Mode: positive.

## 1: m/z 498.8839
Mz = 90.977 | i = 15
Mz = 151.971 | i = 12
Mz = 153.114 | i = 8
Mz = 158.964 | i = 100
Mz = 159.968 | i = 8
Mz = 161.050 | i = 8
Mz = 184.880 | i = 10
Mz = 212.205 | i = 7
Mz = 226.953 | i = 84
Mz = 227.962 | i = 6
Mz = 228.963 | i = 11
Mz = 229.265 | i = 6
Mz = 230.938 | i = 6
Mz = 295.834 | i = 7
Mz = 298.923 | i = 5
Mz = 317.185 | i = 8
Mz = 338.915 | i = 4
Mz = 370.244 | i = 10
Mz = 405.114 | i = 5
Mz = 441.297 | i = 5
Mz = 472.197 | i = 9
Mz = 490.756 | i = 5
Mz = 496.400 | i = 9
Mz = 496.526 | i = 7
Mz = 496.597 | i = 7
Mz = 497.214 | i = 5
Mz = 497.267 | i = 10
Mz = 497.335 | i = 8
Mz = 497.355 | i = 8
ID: Likely inorganic or metal-containing ion. This scan alone may not settle the call. (p = 0.68). tR 9.9 min.

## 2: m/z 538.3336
Mz = 104.106 | i = 11 | id = C5H14NO+
Mz = 116.070 | i = 5 | id = C5H10NO2+
Mz = 134.071 | i = 4
Mz = 155.013 | i = 4
Mz = 166.060 | i = 4
Mz = 171.078 | i = 4
Mz = 175.034 | i = 4
Mz = 184.075 | i = 17 | id = C12H10NO+
Mz = 195.106 | i = 4
Mz = 203.102 | i = 4
Mz = 314.980 | i = 4
Mz = 325.171 | i = 6
Mz = 326.179 | i = 4 | id = C13H28NO8+
Mz = 355.320 | i = 10 | id = C22H43O3+ loss of C7H5NO5
Mz = 387.173 | i = 5
Mz = 410.300 | i = 6
Mz = 419.251 | i = 5
Mz = 437.265 | i = 100 | id = C28H37O4+ loss of CH11NO4
Mz = 438.267 | i = 26
Mz = 439.268 | i = 9
Mz = 455.278 | i = 4 | id = C28H39O5+ loss of CH9NO3
Mz = 470.135 | i = 5
Mz = 497.327 | i = 9
Mz = 498.331 | i = 5
Mz = 536.818 | i = 5
ID: Ion formula probably C29H48NO8+. This spectrum alone may not be enough to confirm it. (p = 0.67). tR 7.1 min.

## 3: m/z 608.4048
Mz = 97.031 | i = 5
Mz = 121.061 | i = 8
Mz = 136.063 | i = 6
Mz = 167.147 | i = 5
Mz = 172.012 | i = 7
Mz = 184.072 | i = 100 | id = C5H15NO4P+
Mz = 185.077 | i = 14
Mz = 194.164 | i = 6
Mz = 203.105 | i = 6 | id = C13H15O2+
Mz = 216.980 | i = 6
Mz = 226.085 | i = 6
Mz = 237.157 | i = 6
Mz = 238.966 | i = 6
Mz = 252.890 | i = 6
Mz = 282.079 | i = 8
Mz = 326.226 | i = 8
Mz = 356.255 | i = 6
Mz = 373.136 | i = 7
Mz = 379.049 | i = 6
Mz = 389.202 | i = 6
Mz = 425.660 | i = 7
Mz = 427.254 | i = 7
Mz = 442.230 | i = 6
Mz = 482.349 | i = 6
Mz = 513.362 | i = 6
Mz = 551.265 | i = 9
Mz = 563.429 | i = 6
Mz = 566.153 | i = 6
Mz = 566.380 | i = 6
Mz = 569.340 | i = 6
Mz = 570.223 | i = 6
Mz = 572.235 | i = 6
Mz = 592.197 | i = 7
Mz = 604.518 | i = 6
Mz = 605.406 | i = 26
Mz = 606.421 | i = 8
ID: Tentatively the lipid LPC 26:5 (C34H60NO7P, [M+H-H2O]+). This scan alone may not settle the call. (p = 0.69). tR 7.4 min.

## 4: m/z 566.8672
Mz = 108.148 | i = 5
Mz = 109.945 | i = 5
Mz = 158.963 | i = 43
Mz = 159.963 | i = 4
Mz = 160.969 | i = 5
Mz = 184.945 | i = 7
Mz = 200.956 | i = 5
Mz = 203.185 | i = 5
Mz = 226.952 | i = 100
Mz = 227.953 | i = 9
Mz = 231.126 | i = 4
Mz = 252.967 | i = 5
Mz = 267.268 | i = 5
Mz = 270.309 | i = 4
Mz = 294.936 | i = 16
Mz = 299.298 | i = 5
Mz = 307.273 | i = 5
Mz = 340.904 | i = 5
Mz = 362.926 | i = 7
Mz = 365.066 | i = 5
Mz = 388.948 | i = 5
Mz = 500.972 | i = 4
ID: Likely inorganic or metal-containing ion. This scan alone may not settle the call. (p = 0.70). tR 10.5 min.

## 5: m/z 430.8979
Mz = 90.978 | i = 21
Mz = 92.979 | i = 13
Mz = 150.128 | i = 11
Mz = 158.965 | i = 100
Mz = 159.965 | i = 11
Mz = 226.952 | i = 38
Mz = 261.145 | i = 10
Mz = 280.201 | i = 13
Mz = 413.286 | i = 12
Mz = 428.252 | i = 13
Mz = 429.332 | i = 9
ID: Likely inorganic or metal-containing ion. (p = 0.80). tR 10.5 min.

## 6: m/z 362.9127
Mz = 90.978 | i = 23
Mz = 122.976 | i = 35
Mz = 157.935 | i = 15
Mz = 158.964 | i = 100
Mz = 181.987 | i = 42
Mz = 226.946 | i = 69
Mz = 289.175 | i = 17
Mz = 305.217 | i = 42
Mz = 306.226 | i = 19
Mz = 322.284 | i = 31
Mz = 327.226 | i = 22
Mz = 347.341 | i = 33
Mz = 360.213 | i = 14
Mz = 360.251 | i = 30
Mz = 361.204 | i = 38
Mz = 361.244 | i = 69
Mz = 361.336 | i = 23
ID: Likely inorganic or metal-containing ion. This scan alone may not settle the call. (p = 0.72). tR 9.1 min.

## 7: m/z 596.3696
Mz = 104.106 | i = 5 | id = C5H14NO+
Mz = 104.122 | i = 5
Mz = 105.120 | i = 6
Mz = 121.103 | i = 4 | id = C9H13+
Mz = 133.084 | i = 4
Mz = 165.164 | i = 4 | id = C12H21+
Mz = 168.170 | i = 5
Mz = 184.072 | i = 100 | id = C5H15NO4P+
Mz = 185.076 | i = 11
Mz = 186.074 | i = 4
Mz = 221.129 | i = 4 | id = C10H22O3P+
Mz = 227.197 | i = 66
Mz = 228.205 | i = 11
Mz = 229.110 | i = 4
Mz = 229.210 | i = 5
Mz = 259.054 | i = 5
Mz = 262.154 | i = 4 | id = C12H25NO3P+
Mz = 287.127 | i = 5
Mz = 298.154 | i = 4
Mz = 299.200 | i = 4
Mz = 307.225 | i = 7 | id = C19H31O3+
Mz = 315.273 | i = 4
Mz = 339.290 | i = 10 | id = C21H39O3+
Mz = 341.299 | i = 4
Mz = 345.247 | i = 4
Mz = 373.138 | i = 4 | id = C17H26O7P+
Mz = 375.171 | i = 4
Mz = 411.247 | i = 4 | id = C19H40O7P+ loss of C13H15N
Mz = 436.110 | i = 4
Mz = 449.067 | i = 5
Mz = 526.273 | i = 7
Mz = 575.404 | i = 6
Mz = 578.396 | i = 4
ID: Tentatively the lipid LPC 24:6 (C32H54NO7P, [M+H]+). (p = 0.64). tR 6.6 min.

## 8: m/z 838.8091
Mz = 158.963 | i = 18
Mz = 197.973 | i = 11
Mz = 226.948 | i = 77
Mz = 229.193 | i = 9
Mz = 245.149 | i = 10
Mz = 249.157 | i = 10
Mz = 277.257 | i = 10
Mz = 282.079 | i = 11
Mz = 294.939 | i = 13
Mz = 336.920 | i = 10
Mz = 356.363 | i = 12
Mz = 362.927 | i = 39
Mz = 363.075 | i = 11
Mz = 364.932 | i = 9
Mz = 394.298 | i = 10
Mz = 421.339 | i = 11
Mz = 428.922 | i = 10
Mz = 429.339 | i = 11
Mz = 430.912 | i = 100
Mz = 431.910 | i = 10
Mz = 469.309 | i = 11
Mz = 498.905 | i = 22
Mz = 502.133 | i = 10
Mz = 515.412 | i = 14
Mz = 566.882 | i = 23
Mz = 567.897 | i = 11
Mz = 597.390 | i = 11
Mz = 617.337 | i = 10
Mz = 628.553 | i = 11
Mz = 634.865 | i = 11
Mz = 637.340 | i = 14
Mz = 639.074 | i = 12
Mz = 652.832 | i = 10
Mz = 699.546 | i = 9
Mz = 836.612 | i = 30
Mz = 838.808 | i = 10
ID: Reads as salt cluster ion (C9H11N2O25Na11K+). This scan alone may not settle the call. (p = 0.69). tR 10.1 min.

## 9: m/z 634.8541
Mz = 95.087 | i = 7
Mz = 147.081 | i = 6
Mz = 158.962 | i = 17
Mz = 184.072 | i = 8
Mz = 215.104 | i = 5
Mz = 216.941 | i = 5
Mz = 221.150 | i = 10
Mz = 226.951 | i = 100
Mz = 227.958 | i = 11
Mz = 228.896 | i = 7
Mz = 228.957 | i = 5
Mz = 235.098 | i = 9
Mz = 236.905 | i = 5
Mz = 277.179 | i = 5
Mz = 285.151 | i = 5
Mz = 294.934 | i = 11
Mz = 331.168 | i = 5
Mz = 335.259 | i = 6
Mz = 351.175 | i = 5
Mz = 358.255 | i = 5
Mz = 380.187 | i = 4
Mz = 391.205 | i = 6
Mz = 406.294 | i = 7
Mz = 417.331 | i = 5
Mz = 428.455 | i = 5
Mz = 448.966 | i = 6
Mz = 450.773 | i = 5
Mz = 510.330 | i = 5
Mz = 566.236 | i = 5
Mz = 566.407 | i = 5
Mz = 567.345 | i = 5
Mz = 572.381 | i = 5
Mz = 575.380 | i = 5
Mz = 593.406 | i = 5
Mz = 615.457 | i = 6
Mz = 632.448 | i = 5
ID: Likely inorganic or metal-containing ion. This scan alone may not settle the call. (p = 0.75). tR 9.5 min.

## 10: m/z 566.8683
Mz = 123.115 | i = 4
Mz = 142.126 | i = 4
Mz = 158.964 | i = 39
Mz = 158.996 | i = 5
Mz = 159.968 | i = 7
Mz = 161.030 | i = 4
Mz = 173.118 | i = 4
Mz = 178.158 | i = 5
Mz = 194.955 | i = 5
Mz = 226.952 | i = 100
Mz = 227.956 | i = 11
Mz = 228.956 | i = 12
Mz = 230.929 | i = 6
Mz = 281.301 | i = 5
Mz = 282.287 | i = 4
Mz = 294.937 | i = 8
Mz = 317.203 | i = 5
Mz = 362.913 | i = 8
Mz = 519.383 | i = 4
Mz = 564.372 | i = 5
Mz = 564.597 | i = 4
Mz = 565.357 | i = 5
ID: Likely inorganic or metal-containing ion. This scan alone may not settle the call. (p = 0.61). tR 9.9 min.

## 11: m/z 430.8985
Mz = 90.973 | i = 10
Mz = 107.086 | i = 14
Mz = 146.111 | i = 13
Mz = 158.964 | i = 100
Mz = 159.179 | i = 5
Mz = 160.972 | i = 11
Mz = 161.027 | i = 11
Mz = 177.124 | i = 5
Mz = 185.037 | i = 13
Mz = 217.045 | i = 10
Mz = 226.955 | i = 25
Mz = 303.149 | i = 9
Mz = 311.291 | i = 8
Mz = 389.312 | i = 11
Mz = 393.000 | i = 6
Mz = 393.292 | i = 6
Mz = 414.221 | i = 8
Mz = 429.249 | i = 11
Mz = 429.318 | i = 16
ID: Likely inorganic or metal-containing ion. This scan alone may not settle the call. (p = 0.73). tR 9.9 min.

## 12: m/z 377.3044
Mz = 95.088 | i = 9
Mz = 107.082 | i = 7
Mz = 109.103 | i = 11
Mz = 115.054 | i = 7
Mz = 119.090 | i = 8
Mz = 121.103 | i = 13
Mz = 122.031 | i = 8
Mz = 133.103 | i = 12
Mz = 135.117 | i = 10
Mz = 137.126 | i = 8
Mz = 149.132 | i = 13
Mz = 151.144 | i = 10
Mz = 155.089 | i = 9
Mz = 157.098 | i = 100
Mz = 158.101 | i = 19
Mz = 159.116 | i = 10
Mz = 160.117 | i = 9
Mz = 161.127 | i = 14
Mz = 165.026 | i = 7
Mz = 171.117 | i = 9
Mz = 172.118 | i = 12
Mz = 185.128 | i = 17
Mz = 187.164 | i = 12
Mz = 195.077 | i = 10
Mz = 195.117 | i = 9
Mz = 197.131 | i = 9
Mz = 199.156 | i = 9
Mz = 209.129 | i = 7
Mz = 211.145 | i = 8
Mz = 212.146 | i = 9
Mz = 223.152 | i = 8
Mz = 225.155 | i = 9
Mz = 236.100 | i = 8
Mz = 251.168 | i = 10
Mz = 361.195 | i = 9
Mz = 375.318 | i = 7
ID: Ion formula probably C24H41O3+. Much of the strong signal is not assigned to this ion. tR 8.5 min.

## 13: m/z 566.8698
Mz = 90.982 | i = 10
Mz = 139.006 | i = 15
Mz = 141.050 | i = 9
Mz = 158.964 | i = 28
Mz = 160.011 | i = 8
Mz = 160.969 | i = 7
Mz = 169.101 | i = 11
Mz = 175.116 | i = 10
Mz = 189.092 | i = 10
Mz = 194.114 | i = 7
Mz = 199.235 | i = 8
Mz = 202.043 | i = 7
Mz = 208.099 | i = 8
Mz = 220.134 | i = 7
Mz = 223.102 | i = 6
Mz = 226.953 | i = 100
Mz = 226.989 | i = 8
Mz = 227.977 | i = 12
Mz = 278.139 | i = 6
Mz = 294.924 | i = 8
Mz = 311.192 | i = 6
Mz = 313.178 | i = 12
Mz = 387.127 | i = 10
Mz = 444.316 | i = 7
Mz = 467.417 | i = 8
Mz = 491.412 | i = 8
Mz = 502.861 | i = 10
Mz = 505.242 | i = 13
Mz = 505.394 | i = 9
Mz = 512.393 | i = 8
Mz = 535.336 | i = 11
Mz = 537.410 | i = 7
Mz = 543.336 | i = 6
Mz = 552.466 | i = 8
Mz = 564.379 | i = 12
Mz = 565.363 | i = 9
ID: Likely inorganic or metal-containing ion. This scan alone may not settle the call. (p = 0.75). tR 9.4 min.

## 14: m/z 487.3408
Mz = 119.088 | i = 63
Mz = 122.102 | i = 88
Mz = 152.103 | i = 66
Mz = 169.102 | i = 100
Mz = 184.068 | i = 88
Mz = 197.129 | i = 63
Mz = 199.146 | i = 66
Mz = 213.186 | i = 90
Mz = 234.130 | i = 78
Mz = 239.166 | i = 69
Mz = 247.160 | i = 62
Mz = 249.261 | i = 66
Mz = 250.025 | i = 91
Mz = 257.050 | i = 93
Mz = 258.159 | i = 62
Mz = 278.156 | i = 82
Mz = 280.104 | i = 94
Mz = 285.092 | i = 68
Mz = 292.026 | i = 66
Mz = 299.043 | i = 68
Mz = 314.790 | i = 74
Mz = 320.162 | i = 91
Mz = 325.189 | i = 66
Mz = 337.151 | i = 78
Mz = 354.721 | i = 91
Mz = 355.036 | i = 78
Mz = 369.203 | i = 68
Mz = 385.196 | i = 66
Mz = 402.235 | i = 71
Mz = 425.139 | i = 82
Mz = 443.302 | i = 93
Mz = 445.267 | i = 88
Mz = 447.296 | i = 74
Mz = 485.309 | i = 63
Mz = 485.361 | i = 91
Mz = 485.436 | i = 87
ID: Ion formula probably C30H47O5+. Much of the strong signal is not assigned to this ion. tR 7.4 min.

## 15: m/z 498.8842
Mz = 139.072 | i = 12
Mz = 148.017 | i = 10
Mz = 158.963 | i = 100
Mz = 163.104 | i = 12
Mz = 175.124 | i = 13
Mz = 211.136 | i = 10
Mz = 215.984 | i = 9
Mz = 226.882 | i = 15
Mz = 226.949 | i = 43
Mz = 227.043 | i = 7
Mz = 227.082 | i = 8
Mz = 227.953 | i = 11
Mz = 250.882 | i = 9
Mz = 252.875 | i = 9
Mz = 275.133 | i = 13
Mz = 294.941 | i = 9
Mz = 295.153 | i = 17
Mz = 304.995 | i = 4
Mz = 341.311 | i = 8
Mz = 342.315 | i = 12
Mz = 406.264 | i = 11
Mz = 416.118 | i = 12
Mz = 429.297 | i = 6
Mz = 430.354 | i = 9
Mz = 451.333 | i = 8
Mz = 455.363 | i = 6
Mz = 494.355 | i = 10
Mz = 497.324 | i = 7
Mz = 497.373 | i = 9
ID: Likely inorganic or metal-containing ion. This scan alone may not settle the call. (p = 0.73). tR 9.4 min.

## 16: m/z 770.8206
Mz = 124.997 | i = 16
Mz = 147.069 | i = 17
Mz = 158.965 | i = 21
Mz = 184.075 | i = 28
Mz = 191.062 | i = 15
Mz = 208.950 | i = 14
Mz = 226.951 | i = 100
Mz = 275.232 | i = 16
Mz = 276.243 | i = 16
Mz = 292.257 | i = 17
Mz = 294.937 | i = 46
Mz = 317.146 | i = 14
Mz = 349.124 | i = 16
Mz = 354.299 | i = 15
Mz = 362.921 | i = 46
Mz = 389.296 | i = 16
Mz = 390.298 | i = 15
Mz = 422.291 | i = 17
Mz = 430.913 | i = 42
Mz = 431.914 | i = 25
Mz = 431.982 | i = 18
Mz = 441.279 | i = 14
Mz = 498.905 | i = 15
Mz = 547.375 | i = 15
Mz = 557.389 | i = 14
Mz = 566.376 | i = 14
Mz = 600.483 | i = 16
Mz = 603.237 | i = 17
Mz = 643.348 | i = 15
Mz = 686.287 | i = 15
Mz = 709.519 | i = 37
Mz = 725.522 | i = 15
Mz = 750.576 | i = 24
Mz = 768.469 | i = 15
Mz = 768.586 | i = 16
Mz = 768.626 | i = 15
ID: Reads as salt cluster ion (C8H13O23S2Na10+). This scan alone may not settle the call. (p = 0.67). tR 9.6 min.

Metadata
Source: Acropora yongei
Instrument: maXis
Preparation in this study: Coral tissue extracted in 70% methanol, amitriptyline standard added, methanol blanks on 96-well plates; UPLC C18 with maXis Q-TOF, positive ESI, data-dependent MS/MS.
Material: coral tissue extract
Extract: 70% methanol
Method: C18 UPLC, positive ESI, maXis Q-TOF
Dataset: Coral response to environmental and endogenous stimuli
